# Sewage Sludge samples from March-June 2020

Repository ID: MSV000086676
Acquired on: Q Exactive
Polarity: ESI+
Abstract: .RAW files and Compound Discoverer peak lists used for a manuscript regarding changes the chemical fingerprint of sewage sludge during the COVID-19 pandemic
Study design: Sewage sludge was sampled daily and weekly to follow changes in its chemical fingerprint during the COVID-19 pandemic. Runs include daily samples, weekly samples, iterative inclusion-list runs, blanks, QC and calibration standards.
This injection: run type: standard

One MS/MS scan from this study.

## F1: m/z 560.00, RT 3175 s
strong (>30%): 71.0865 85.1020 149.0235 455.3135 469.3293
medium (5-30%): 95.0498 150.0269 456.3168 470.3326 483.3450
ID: Unassigned.
